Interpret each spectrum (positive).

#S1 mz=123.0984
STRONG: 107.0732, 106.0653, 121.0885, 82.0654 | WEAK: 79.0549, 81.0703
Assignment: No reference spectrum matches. Formula: undetermined. It comes off at 25.3 min.

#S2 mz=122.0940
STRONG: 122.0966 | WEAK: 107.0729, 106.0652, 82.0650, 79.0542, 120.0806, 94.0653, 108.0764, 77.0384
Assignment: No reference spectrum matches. Formula: undetermined. It comes off at 25.5 min.

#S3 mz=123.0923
STRONG: 123.0919 | WEAK: 107.0729 [C7H9N+•], 121.0884, 106.0652 [C7H8N+], 82.0650 [C5H8N+], 79.0543 [C6H7+], 120.0808, 108.0761
Assignment: Ion C7H11N2+, likely [M+H]+ of C7H10N2; structure open. Confidence 0.88. It comes off at 26.2 min.
Ranked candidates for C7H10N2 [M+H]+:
- (3-methylphenyl)hydrazine, Cc1cccc(NN)c1 0.08
- (4-methylphenyl)hydrazine, Cc1ccc(NN)cc1 0.05
- 1-methyl-1-phenylhydrazine, CN(N)c1ccccc1 0.04
- none of these 0.83

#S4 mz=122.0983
STRONG: 122.0966 [precursor] | WEAK: 107.0730 [C7H9N+•], 106.0650 [C7H8N+], 82.0652 [C5H8N+], 79.0543 [C6H7+], 120.0805
Assignment: Ion C8H12N+, likely [M+H]+ of C8H11N; structure open. Confidence 0.90. It comes off at 26.6 min.
Ranked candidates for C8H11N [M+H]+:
- 2,4-Dimethylaniline, Cc1ccc(N)c(C)c1 0.07
- 2,4,6-Trimethylpyridine, Cc1cc(C)nc(C)c1 0.07
- 3,4-Dimethylaniline, Cc1ccc(N)cc1C 0.05
- 3,5-Xylidine, Cc1cc(C)cc(N)c1 0.03
- none of these 0.78

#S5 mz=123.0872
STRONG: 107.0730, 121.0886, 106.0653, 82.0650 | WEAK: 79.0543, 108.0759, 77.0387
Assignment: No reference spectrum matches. Formula: undetermined. It comes off at 26.7 min.

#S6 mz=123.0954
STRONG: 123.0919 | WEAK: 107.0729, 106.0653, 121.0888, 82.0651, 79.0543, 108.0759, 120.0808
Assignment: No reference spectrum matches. Formula: undetermined. It comes off at 26.8 min.

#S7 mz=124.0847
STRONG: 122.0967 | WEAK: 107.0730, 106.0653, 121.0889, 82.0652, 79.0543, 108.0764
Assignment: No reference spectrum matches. Formula: undetermined. It comes off at 26.9 min.

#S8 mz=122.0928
STRONG: 122.0966 [precursor] | WEAK: 107.0732 [C7H9N+•], 106.0652 [C7H8N+], 82.0647 [C5H8N+], 79.0543 [C6H7+], 120.0815, 108.0760, 77.0385 [C6H5+]
Assignment: Ion C8H12N+, likely [M+H]+ of C8H11N; structure open. Confidence 0.90. It comes off at 27.0 min.
Ranked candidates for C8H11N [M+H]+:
- N,N-Dimethylaniline, CN(C)c1ccccc1 0.16
- 2,4,6-Trimethylpyridine, Cc1cc(C)nc(C)c1 0.06
- 2,4-Dimethylaniline, Cc1ccc(N)c(C)c1 0.04
- 3,5-Xylidine, Cc1cc(C)cc(N)c1 0.04
- none of these 0.70

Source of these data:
Source: Pseudomonas aeruginosa
Mass spectrometer: maXis
Strain: PA14
Data set: Pseudomonas aeruginosa pooled metabolite extracts
Accession: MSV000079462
